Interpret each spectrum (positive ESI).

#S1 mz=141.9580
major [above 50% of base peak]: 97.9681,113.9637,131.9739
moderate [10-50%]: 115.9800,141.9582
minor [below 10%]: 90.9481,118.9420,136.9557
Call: Reads as inorganic or metal-containing ion. Retention time: 14.9 min.

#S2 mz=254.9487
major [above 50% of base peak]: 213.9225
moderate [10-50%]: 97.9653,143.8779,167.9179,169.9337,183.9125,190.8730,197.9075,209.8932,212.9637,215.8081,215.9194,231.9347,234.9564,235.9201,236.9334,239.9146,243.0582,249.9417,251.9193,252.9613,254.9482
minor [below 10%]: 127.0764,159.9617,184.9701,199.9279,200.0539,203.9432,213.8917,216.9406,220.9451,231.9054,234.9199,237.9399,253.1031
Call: Best ion formula, uncertain: C7H6Cl3N2O2+. Much of the strong signal is not assigned to this ion. Retention time: 14.9 min.

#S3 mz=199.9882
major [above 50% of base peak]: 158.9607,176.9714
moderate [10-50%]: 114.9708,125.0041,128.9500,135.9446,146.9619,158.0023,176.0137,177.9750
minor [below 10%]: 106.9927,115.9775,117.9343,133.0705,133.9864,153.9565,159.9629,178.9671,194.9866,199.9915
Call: Reads as inorganic or metal-containing ion. Retention time: 14.9 min.

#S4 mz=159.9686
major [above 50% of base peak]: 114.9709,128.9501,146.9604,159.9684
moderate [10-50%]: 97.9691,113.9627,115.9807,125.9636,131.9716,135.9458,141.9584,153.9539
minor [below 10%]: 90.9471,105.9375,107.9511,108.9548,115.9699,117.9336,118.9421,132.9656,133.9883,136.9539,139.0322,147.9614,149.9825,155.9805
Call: Reads as inorganic or metal-containing ion. Retention time: 14.9 min.

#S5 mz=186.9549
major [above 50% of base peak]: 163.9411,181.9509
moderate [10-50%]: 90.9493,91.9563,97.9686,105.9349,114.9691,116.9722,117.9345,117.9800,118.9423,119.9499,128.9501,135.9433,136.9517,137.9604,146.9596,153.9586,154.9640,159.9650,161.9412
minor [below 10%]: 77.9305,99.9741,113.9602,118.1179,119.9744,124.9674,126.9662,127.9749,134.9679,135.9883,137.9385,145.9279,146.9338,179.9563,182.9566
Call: Reads as inorganic or metal-containing ion. Retention time: 15.0 min.

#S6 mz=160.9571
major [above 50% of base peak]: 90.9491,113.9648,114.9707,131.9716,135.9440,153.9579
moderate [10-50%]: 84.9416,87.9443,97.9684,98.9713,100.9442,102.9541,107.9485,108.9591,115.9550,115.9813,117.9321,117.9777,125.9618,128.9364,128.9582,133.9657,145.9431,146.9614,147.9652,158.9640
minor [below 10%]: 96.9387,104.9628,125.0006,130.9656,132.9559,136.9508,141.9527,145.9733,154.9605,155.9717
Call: Best ion formula, uncertain: C5H2KN2S+. Much of the strong signal is not assigned to this ion. Retention time: 15.0 min.

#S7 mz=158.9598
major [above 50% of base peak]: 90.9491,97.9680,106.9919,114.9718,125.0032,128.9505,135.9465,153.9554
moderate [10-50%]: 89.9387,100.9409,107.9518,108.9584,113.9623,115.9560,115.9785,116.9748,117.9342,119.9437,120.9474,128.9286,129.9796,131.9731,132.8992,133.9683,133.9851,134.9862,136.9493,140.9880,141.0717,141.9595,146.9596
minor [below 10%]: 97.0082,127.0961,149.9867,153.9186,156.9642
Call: Reads as inorganic or metal-containing ion. Retention time: 15.0 min.

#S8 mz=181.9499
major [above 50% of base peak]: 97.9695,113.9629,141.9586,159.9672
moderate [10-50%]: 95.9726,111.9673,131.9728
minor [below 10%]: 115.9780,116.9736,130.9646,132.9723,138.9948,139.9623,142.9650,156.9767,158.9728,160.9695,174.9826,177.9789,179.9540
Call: Reads as inorganic or metal-containing ion. Retention time: 15.0 min.

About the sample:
Species: Citrus sinensis
Instrument: maXis 4G
Preparation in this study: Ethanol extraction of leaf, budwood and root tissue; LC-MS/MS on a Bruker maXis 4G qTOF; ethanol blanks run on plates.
Setting: orchard grove
Disease rating: 1
Material: Budwood
Health: Survivor
Extract: ethanol
Genotype: rootstock Swingle
Strain: Hamlin scion
Project: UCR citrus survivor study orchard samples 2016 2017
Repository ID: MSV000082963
